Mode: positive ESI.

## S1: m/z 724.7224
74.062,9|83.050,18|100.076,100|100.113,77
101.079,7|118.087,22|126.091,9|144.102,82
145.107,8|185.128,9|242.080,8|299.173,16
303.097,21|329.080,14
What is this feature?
Ranked ion formulas (unconfirmed): C46H94NO4+, score 0.28. Small ions: 118.087 C5H12NO2+, 100.113 C6H14N+, 83.050 C5H7O+. Retention time: 2.5 min.

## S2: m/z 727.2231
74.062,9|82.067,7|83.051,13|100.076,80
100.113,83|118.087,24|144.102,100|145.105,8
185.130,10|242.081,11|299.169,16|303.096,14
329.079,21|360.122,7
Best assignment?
Small ions: 118.087 C5H12NO2+, 100.113 C6H14N+. Retention time: 2.5 min.

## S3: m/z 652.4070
161.134,4|255.209,21 = C19H27+|435.272,12 = C25H39O6+|436.278,6
545.348,17 = C32H49O7+|546.352,6|574.376,32 = C33H52NO7+ (C2H6O3 lost)|575.379,7
592.386,100 = C33H54NO8+ (C2H4O2 lost)|593.389,42|594.383,8|634.393,12 = C35H56NO9+ (H2O lost)
635.402,6|652.410,54 = precursor
What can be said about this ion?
Ion C35H58NO10+, likely [M+H]+ of C35H57NO10; structure open. Estimated probability 0.86. Retention time: 3.7 min.
Structure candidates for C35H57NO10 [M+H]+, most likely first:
  CC(=O)OC1CC(CO)CNC12OC1CC3C4CCC5CC(OC6OC(CO)C(O)C(O)C6O)CCC5(C)C4CCC3(C)C1C2C (in silico) (0.21)
  none of these (0.79)

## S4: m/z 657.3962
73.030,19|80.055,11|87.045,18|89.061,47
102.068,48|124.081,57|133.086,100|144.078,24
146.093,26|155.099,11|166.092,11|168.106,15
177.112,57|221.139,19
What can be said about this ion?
Small ions: 89.061 C4H9O2+, 87.045 C4H7O2+. Commonly read as 89.061 (polyethylene glycol unit), though other structures fit. Retention time: 5.2 min.

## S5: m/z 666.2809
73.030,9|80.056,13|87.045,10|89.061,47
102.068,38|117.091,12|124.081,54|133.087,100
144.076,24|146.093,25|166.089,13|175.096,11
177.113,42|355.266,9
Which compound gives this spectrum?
Small ions: 144.076 C5H10N3O2+, 89.061 C4H9O2+, 87.045 C4H7O2+, 73.030 C3H5O2+. Commonly read as 89.061 (polyethylene glycol unit), though other structures fit. Retention time: 5.2 min.

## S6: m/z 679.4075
73.030,18|80.056,17|87.045,22 = C4H7O2+|89.061,56 = C4H9O2+
102.068,41|124.081,53|133.086,100 = C6H13O3+|144.077,17
146.094,38|166.089,18|177.112,55 = C8H17O4+|355.263,69 = C24H35O2+
356.268,15|465.253,25
Annotation?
Best ion formula, uncertain: C30H63O16+. This spectrum alone may not be enough to confirm it. Estimated probability 0.59. Retention time: 5.2 min.
Structure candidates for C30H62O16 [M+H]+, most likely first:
  HO-PEG15-OH, OCCOCCOCCOCCOCCOCCOCCOCCOCCOCCOCCOCCOCCOCCOCCO (0.33)
  none of these (0.67)

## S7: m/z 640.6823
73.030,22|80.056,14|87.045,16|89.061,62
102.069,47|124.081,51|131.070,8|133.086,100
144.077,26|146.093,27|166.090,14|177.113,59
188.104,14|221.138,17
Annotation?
Small ions: 89.061 C4H9O2+, 87.045 C4H7O2+, 73.030 C3H5O2+. Commonly read as 89.061 (polyethylene glycol unit), though other structures fit. Retention time: 5.3 min.

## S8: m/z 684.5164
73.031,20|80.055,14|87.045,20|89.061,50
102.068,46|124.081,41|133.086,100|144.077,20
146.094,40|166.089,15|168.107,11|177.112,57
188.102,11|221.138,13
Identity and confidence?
Small ions: 89.061 C4H9O2+, 87.045 C4H7O2+. Commonly read as 89.061 (polyethylene glycol unit), though other structures fit. Retention time: 5.3 min.

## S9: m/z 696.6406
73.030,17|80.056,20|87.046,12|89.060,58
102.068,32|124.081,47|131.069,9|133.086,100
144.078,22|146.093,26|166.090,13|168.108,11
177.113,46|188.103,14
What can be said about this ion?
Small ions: 89.060 C4H9O2+, 73.030 C3H5O2+. Commonly read as 89.060 (polyethylene glycol unit), though other structures fit. Retention time: 5.3 min.

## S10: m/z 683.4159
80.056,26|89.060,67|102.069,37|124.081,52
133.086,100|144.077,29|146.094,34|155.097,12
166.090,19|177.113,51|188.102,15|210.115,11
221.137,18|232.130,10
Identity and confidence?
Small ions: 89.060 C4H9O2+. Commonly read as 89.060 (polyethylene glycol unit), though other structures fit. Retention time: 5.3 min.

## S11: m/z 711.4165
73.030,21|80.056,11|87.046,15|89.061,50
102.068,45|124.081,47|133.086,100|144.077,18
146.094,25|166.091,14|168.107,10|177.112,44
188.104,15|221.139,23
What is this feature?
Small ions: 89.061 C4H9O2+. Commonly read as 89.061 (polyethylene glycol unit), though other structures fit. Retention time: 5.3 min.

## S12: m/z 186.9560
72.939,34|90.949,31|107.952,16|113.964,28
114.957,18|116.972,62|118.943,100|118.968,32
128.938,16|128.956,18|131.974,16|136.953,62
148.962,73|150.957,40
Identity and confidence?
Likely inorganic or metal-containing ion. Estimated probability 0.80. Retention time: 12.4 min.

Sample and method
Species: Homo sapiens
Mass spectrometer: impact
Treatment: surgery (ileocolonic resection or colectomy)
Clinical group: Crohn's disease
Material: feces
Project: SEED Grants - IBD Fecal
Keywords: GNPS, IBD, Fecal, Metabolomics
